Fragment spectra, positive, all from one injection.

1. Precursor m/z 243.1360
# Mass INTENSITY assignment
95.0609 8 C5H7N2+
110.0717 7 C5H8N3+
120.0560 10
122.0717 8
134.0716 9
136.0868 10
160.0874 7 C9H10N3+ loss of C3H5N3
161.0823 84 C8H9N4+ loss of C4H6N2
163.0986 7 C8H11N4+ loss of C4H4N2
175.0980 12 C9H11N4+ loss of C3H4N2
179.0926 24
201.1143 11 C11H13N4+ loss of CH2N2
202.1087 100 C10H12N5+ loss of C2H3N
203.1159 10
216.1254 11 C11H14N5+ loss of HCN
220.1194 45
226.1090 10 C12H12N5+ loss of NH3
243.1358 68 precursor
Interpretation: Ion formula probably C12H15N6+. This ion alone may not settle the call. Estimated probability 0.82. Observed at 43 s.

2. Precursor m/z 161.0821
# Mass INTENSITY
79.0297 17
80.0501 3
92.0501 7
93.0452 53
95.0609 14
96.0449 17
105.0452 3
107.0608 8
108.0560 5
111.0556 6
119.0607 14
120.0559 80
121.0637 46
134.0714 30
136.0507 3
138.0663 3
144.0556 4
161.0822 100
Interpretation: Small ions: 144.0556 C8H6N3+, 119.0607 C7H7N2+, 108.0560 C5H6N3+, 107.0608 C6H7N2+, 96.0449 C5H6NO+, 95.0609 C5H7N2+, 93.0452 C5H5N2+, 92.0501 C6H6N+, 79.0297 C4H3N2+. Observed at 44 s.

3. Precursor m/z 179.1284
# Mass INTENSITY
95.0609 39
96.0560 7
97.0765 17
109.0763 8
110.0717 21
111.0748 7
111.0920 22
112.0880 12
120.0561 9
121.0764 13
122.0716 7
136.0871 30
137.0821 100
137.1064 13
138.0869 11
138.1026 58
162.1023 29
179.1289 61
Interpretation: Neutral losses: NH3 to 162.1023. Small ions: 138.1026 C7H12N3+, 121.0764 C7H9N2+, 111.0920 C6H11N2+, 110.0717 C5H8N3+, 109.0763 C6H9N2+, 97.0765 C5H9N2+, 96.0560 C4H6N3+, 95.0609 C5H7N2+. Commonly read as 110.0717 (histidine immonium), though other structures fit. Observed at 44 s.

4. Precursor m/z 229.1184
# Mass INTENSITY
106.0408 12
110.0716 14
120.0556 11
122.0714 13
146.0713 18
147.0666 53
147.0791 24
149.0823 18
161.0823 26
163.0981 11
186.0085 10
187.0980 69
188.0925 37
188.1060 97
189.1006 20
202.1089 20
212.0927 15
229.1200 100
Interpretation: Small ions: 163.0981 C8H11N4+, 161.0823 C8H9N4+, 149.0823 C7H9N4+, 147.0666 C7H7N4+, 146.0713 C8H8N3+, 110.0716 C5H8N3+, 106.0408 C5H4N3+. Observed at 44 s.

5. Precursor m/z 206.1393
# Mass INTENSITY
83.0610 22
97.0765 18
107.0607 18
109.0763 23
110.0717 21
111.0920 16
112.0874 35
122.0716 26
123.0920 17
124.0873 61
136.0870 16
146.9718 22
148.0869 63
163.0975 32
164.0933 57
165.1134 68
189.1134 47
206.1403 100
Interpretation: Small ions: 164.0933 C7H10N5+, 163.0975 C7H15O4+, 148.0869 C8H10N3+, 123.0920 C7H11N2+, 112.0874 C5H10N3+, 111.0920 C6H11N2+, 110.0717 C5H8N3+, 109.0763 C6H9N2+, 107.0607 C6H7N2+, 97.0765 C5H9N2+, 83.0610 C4H7N2+. Commonly read as 110.0717 (histidine immonium), though other structures fit. Observed at 44 s.

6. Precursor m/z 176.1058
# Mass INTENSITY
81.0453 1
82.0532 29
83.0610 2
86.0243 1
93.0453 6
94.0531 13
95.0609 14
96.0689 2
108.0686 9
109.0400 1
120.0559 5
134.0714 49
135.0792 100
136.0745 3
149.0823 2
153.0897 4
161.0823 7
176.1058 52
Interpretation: Small ions: 161.0823 C8H9N4+. Observed at 45 s.

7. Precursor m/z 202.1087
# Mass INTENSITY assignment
79.0297 3
84.0812 4
85.0653 5 C5H9O+
93.0452 5
102.0918 89 C5H12NO+
119.0605 4
120.0560 16
121.0636 5
123.1175 4
129.1470 3
134.0714 8
146.1179 4
160.0871 3
161.0822 100 C7H13O4+ loss of C2H3N
162.0897 9
175.0980 7 C8H15O4+ loss of HCN
179.0930 17
202.1088 37 precursor
Interpretation: Ion formula probably C9H16NO4+. This ion alone may not settle the call. Estimated probability 0.85. Observed at 45 s.

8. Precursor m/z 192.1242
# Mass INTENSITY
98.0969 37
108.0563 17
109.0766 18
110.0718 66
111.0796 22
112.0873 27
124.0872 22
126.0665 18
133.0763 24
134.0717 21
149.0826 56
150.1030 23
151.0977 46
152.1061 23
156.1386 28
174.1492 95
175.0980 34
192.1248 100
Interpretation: Composition C8H18NO4+; not identified further. A better scan would help confirm this. Observed at 45 s.

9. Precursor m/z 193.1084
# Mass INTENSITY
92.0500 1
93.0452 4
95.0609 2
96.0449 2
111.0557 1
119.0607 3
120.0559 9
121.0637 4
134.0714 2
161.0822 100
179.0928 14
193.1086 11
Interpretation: Neutral losses: CH4O to 161.0822. Small ions: 161.0822 C8H9N4+. Observed at 46 s.

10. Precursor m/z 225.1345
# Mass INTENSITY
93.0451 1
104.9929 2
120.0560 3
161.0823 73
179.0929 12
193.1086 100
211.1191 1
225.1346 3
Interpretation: Neutral losses: CH4O to 193.1086, C2H6O to 179.0929. Observed at 47 s.

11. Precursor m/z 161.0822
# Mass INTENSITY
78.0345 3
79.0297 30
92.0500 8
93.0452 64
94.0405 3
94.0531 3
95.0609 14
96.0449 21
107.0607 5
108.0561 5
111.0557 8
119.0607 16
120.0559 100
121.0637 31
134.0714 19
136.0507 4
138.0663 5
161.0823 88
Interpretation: Small ions: 119.0607 C7H7N2+, 108.0561 C5H6N3+, 107.0607 C6H7N2+, 96.0449 C5H6NO+, 95.0609 C5H7N2+, 93.0452 C5H5N2+, 92.0500 C6H6N+, 79.0297 C4H3N2+. Observed at 49 s.

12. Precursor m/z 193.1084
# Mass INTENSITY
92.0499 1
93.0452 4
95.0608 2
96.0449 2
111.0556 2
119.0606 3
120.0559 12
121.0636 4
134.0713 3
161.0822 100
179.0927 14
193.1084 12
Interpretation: Neutral losses: CH4O to 161.0822. Small ions: 161.0822 C8H9N4+. Observed at 51 s.

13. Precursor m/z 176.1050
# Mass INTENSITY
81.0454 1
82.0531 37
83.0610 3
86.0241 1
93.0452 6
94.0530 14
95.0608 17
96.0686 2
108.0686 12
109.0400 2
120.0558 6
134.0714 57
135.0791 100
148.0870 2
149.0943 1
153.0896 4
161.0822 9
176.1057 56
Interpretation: Not annotated. Observed at 51 s.

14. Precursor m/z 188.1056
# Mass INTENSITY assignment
79.0298 5
93.0453 5
105.0449 6
106.0404 13
106.0529 27
119.0608 6
120.0559 11
122.0712 7
139.0507 8
146.0715 14
147.0667 53
147.0793 81 C8H12NaO+ loss of C2H3N
148.0746 5 C7H11NNaO+ loss of C3H4
161.0825 10
162.0914 4
165.0773 11
173.0826 11
188.1066 100 precursor
Interpretation: Ion formula probably C10H15NNaO+. This ion alone may not settle the call. Estimated probability 0.72. Observed at 51 s.

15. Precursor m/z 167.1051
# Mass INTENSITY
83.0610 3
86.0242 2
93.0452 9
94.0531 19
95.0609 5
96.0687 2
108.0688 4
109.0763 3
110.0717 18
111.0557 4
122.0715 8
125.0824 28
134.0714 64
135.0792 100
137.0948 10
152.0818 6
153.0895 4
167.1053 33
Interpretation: Neutral losses: CH4O to 135.0792. Small ions: 152.0818 C7H10N3O+, 125.0824 C5H9N4+, 110.0717 C5H8N3+, 93.0452 C5H5N2+. Commonly read as 110.0717 (histidine immonium), though other structures fit. Observed at 52 s.

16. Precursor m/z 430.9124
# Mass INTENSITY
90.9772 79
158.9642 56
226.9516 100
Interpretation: Reads as inorganic or metal-containing ion. Estimated probability 0.80. Observed at 53 s.

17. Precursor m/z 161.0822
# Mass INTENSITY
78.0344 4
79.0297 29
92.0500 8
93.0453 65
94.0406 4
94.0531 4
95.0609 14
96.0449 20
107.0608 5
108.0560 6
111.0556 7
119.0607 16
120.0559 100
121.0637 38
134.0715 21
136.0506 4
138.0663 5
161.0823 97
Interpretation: Small ions: 119.0607 C7H7N2+, 108.0560 C5H6N3+, 107.0608 C6H7N2+, 96.0449 C5H6NO+, 95.0609 C5H7N2+, 93.0453 C5H5N2+, 92.0500 C6H6N+, 79.0297 C4H3N2+. Observed at 54 s.

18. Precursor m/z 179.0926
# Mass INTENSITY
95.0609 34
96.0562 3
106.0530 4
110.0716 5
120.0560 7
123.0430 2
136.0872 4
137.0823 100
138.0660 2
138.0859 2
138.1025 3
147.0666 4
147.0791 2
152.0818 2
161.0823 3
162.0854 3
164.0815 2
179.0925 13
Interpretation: Small ions: 95.0609 C5H7N2+. Observed at 54 s.

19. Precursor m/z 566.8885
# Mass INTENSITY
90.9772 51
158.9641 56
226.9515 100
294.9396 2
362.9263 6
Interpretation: Reads as inorganic or metal-containing ion. Estimated probability 0.80. Observed at 56 s.

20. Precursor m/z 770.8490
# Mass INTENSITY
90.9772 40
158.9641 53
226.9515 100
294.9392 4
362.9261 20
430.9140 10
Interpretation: Reads as salt cluster ion (C8H15O23P2Na10+). A better scan would help confirm this. Estimated probability 0.69. Observed at 56 s.

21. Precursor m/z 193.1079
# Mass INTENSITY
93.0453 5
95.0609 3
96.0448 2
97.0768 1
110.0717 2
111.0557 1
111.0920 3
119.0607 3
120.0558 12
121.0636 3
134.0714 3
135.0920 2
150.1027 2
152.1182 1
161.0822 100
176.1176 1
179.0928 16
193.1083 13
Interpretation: Small ions: 161.0822 C8H9N4+. Observed at 57 s.

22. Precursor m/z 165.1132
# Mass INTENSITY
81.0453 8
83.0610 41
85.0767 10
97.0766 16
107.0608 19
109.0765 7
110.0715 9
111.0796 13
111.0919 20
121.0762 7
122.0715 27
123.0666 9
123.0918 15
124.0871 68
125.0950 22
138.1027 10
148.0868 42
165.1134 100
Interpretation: Possibly a dimer of the ion at 83.0610. Neutral losses: NH3 to 148.0868, HCN to 138.1027, C3H6 to 123.0666. Small ions: 138.1027 C7H12N3+, 123.0918 C7H11N2+, 123.0666 C5H7N4+, 121.0762 C7H9N2+, 111.0919 C6H11N2+, 110.0715 C5H8N3+, 109.0765 C6H9N2+, 107.0608 C6H7N2+, 97.0766 C5H9N2+, 85.0767 C4H9N2+, 83.0610 C4H7N2+, 81.0453 C4H5N2+. Observed at 59 s.

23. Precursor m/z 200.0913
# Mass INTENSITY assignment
90.9772 20
93.0450 5 C5H5N2+
105.0449 6 C6H5N2+ loss of C4H5N3
109.0399 7
118.0403 39 C6H4N3+ loss of C4H6N2
118.0527 5
120.0557 10
122.0716 6
126.0659 6
132.0557 23 C7H6N3+ loss of C3H4N2
133.0635 31 C7H7N3+•
134.0691 9
136.0509 18
158.0711 5 C9H8N3+ loss of CH2N2
159.0667 50 C8H7N4+ loss of C2H3N
160.0745 98 C8H8N4+•
173.0820 21 C9H9N4+ loss of HCN
200.0925 100 precursor
Interpretation: Ion formula probably C10H10N5+. Estimated probability 0.74. Observed at 59 s.

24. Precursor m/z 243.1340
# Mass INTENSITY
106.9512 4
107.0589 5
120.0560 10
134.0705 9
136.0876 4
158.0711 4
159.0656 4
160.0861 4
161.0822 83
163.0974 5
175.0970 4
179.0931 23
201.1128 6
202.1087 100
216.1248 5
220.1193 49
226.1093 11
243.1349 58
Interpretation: Small ions: 163.0974 C7H15O4+, 161.0822 C8H9N4+. Observed at 59 s.

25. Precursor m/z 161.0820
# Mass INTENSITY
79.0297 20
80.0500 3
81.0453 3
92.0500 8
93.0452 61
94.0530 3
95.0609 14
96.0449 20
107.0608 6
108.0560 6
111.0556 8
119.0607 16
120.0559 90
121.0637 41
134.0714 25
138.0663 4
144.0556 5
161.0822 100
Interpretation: Small ions: 144.0556 C8H6N3+, 119.0607 C7H7N2+, 108.0560 C5H6N3+, 107.0608 C6H7N2+, 96.0449 C5H6NO+, 95.0609 C5H7N2+, 93.0452 C5H5N2+, 92.0500 C6H6N+, 79.0297 C4H3N2+. Observed at 60 s.

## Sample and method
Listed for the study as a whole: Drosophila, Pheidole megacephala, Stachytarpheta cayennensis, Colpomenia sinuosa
Acquired on: Q Exactive
Method: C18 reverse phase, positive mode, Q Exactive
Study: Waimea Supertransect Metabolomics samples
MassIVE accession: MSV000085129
